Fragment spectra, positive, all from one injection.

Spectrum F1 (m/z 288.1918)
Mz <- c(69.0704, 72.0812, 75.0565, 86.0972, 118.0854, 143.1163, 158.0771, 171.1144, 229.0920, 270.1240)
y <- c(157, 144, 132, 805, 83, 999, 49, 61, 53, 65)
ann <- c("C5H9+", "C4H10N+", "C2H7N2O+", "C5H12N+", "C5H12NO2+", NA, NA, NA, NA, NA)
Result: Likely formula C13H25N3O4 ([M+H]+, ion C13H26N3O4+). (p = 0.96). Retention 292 s.
Ranked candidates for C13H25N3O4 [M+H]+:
- Gly-Ile-Val, CCC(C)C(NC(=O)CN)C(=O)NC(C(=O)O)C(C)C (23%)
- Gly-Leu-Val, CC(C)CC(NC(=O)CN)C(=O)NC(C(=O)O)C(C)C (7%)
- other (70%)

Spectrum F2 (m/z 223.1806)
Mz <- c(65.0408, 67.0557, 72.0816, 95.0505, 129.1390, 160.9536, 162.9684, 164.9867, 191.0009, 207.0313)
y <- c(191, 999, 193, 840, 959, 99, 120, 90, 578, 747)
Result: Likely formula C13H22N2O ([M+H]+, ion C13H23N2O+). Retention 294 s.

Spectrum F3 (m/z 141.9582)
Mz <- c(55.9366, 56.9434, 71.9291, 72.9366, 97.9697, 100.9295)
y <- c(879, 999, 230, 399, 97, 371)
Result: Likely inorganic or metal-containing ion. (p = 0.80). Retention 277 s.

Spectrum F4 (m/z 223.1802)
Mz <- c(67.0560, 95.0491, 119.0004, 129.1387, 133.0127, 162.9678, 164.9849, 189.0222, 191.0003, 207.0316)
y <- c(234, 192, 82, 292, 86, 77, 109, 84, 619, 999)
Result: Likely formula C13H22N2O ([M+H]+, ion C13H23N2O+). Much of the strong signal is not assigned to this ion. Retention 275 s.

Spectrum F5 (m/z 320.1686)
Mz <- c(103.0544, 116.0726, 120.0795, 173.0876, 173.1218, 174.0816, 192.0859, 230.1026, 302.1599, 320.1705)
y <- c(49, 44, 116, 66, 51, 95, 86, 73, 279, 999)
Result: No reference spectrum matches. Formula: undetermined. Losses from the precursor: H2O to 302.1599. By mass alone: 103.0544 C8H7+. Retention 284 s.

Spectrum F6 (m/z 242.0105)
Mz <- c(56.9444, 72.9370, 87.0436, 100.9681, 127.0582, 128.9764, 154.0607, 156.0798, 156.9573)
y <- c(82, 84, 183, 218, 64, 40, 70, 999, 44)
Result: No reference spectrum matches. Formula: undetermined. Retention 294 s.

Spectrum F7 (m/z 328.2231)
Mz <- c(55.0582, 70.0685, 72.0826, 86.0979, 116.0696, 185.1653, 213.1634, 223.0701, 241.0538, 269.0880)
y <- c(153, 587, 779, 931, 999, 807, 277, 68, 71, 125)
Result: Tentative composition C16H30N3O4+. The call may need more than this one scan. Retention 291 s.

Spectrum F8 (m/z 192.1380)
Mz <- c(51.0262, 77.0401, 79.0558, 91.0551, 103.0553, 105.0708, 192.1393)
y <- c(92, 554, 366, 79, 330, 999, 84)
ann <- c(NA, NA, NA, "C7H7+", "C8H7+ (loss of C4H11NO)", "C8H9+ (loss of C4H9NO)", "precursor")
Result: Composition C12H18NO+; not identified further. Likely class: Benzene and substituted derivatives. A better scan would help confirm this. (p = 0.98). Retention 294 s.

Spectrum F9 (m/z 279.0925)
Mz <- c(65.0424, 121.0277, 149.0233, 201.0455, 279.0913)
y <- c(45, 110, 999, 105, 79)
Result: Composition C18H16OP+; not identified further. Much of the strong signal is not assigned to this ion. Retention 288 s.

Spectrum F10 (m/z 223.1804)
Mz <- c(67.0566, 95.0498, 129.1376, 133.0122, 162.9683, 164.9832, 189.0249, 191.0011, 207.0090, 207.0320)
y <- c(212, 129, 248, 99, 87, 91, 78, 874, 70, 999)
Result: Likely formula C13H22N2O ([M+H]+, ion C13H23N2O+). Much of the strong signal is not assigned to this ion. Retention 273 s.

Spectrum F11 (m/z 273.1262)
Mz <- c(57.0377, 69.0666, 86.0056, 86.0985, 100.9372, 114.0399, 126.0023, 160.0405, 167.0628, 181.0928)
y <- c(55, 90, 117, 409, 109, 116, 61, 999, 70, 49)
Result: Tentative composition C12H21N2O3S+. Much of the strong signal is not assigned to this ion. Retention 298 s.

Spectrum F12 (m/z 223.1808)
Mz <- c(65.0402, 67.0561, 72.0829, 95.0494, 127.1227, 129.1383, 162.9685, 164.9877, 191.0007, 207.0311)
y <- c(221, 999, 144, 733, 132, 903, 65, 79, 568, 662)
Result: Likely formula C13H22N2O ([M+H]+, ion C13H23N2O+). Much of the strong signal is not assigned to this ion. Retention 293 s.

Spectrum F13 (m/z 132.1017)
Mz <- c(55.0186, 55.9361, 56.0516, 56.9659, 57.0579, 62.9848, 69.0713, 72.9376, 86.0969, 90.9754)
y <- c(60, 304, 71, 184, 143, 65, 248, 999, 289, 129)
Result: Composition C6H14NO2+; not identified further. Much of the strong signal is not assigned to this ion. Retention 291 s.

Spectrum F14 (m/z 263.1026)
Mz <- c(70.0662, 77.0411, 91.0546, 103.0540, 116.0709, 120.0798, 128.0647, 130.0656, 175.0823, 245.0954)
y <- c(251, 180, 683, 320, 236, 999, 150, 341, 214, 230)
ann <- c("C4H8N+", NA, "C7H7+", "C8H7+", "C5H10NO2+", NA, NA, "C9H8N+", NA, NA)
Result: Composition C13H15N2O4+; not identified further. Likely class: Carboxylic acids and derivatives. A better scan would help confirm this. (p = 0.97). Retention 270 s.

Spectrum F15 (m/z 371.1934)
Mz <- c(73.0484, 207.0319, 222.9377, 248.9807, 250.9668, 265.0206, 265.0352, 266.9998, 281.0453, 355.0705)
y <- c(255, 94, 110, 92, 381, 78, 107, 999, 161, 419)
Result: Likely siloxane background ion. (p = 0.95). Retention 273 s.

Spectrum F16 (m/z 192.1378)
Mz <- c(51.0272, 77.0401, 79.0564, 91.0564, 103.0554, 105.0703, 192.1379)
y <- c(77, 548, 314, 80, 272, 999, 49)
ann <- c(NA, NA, NA, NA, "C8H7+ (loss of C4H11NO)", "C8H9+ (loss of C4H9NO)", "precursor")
Result: Composition C12H18NO+; not identified further. Likely class: Benzene and substituted derivatives. A better scan would help confirm this. (p = 0.98). Retention 293 s.

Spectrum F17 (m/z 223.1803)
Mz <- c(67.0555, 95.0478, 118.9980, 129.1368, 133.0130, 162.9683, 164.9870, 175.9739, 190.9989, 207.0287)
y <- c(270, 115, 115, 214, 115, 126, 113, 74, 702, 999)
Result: Likely formula C13H22N2O ([M+H]+, ion C13H23N2O+). Much of the strong signal is not assigned to this ion. Retention 274 s.

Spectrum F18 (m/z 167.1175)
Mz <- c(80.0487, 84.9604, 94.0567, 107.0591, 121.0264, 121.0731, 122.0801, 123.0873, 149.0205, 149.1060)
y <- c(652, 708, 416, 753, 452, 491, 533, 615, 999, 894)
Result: Tentative composition C9H15N2O+. The call may need more than this one scan. Much of the strong signal is not assigned to this ion. Retention 285 s.

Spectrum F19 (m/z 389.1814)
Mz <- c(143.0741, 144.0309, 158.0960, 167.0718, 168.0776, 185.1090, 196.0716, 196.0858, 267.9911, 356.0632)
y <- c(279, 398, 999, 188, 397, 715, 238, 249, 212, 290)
ann <- c("C10H9N+•", NA, "C11H12N+", NA, "C7H10N3O2+", "C12H13N2+", "C8H10N3O3+", "C12H10N3+", NA, NA)
Result: Tentative composition C19H25N4O5+. (p = 0.59). Retention 286 s.

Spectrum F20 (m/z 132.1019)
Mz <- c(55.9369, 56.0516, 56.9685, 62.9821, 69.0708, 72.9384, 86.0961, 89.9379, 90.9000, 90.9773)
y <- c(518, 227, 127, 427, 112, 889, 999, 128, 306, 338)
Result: [M+H]+ of C6H13NO2; a weak lead is Isoleucine, CCC(C)C(N)C(=O)O or something close to it. Much of the strong signal is not assigned to this ion. Retention 278 s.

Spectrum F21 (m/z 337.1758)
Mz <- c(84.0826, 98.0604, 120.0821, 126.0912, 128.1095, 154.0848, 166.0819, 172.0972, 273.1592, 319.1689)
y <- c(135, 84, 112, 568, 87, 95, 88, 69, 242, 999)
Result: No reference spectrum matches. Formula: undetermined. Losses from the precursor: CH2O2 + H2O to 273.1592. By mass alone: 120.0821 C8H10N+. Retention 298 s.

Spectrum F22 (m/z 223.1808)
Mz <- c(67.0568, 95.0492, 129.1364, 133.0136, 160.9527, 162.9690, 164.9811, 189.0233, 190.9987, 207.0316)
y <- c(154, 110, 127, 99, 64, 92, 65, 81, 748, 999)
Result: Likely formula C13H22N2O ([M+H]+, ion C13H23N2O+). Much of the strong signal is not assigned to this ion. Retention 276 s.

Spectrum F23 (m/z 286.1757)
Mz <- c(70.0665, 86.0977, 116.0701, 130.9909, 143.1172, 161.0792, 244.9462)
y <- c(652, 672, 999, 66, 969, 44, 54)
ann <- c(NA, "C5H12N+", "C5H10NO2+", NA, "C7H15N2O+", NA, NA)
Result: [M+H]+ of C13H23N3O4; a weak lead is Gly-Ile-Pro, CCC(C)C(NC(=O)CN)C(=O)N1CCCC1C(=O)O or something close to it. Likely class: Carboxylic acids and derivatives. (p = 0.51). Retention 274 s.
Ranked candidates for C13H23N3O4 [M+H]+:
- Gly-Ile-Pro, CCC(C)C(NC(=O)CN)C(=O)N1CCCC1C(=O)O (37%)
- Gly-Leu-Pro, CC(C)CC(NC(=O)CN)C(=O)N1CCCC1C(=O)O (4%)
- other (59%)

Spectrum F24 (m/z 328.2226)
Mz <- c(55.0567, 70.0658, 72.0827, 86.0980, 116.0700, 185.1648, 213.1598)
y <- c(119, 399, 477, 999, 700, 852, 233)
ann <- c(NA, "C4H8N+", NA, NA, "C5H10NO2+", "C10H21N2O+", "C11H21N2O2+")
Result: Composition C16H30N3O4+; not identified further. Likely class: Carboxylic acids and derivatives. (p = 1.00). Retention 274 s.

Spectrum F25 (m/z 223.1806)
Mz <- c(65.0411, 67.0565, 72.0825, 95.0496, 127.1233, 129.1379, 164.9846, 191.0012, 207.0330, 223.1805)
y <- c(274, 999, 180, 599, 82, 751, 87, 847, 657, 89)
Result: Likely formula C13H22N2O ([M+H]+, ion C13H23N2O+). Much of the strong signal is not assigned to this ion. Retention 291 s.

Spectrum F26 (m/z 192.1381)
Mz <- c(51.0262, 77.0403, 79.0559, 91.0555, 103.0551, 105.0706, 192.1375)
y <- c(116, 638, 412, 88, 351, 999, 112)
ann <- c(NA, NA, NA, "C7H7+", "C8H7+ (loss of C4H11NO)", "C8H9+ (loss of C4H9NO)", "precursor")
Result: Composition C12H18NO+; not identified further. A better scan would help confirm this. (p = 0.96). Retention 298 s.

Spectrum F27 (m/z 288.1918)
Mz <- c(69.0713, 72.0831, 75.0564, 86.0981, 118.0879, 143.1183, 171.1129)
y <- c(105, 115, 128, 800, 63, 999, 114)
ann <- c(NA, NA, "C2H7N2O+", NA, NA, "C7H15N2O+", "C8H15N2O2+")
Result: Tentative composition C13H26N3O4+. This ion alone may not settle the call. (p = 0.68). Retention 290 s.

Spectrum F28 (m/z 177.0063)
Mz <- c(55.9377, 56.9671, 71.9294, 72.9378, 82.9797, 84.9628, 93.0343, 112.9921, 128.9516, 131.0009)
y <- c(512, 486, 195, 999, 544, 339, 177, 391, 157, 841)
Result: Likely inorganic or metal-containing ion. (p = 0.80). Retention 291 s.

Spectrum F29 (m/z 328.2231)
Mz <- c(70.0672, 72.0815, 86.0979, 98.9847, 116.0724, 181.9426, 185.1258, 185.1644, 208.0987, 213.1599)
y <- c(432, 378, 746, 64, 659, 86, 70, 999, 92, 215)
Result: Tentative composition C16H30N3O4+. The call may need more than this one scan. Retention 293 s.

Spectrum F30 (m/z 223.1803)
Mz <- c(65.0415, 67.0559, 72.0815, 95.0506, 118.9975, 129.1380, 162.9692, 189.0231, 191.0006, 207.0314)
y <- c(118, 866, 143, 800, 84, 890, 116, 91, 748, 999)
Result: Likely formula C13H22N2O ([M+H]+, ion C13H23N2O+). Much of the strong signal is not assigned to this ion. Retention 295 s.

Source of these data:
Source given for the study: vinegar
MS platform: Agilent 5977B,  TripleTOF5600
Material: commercial vinegar
Data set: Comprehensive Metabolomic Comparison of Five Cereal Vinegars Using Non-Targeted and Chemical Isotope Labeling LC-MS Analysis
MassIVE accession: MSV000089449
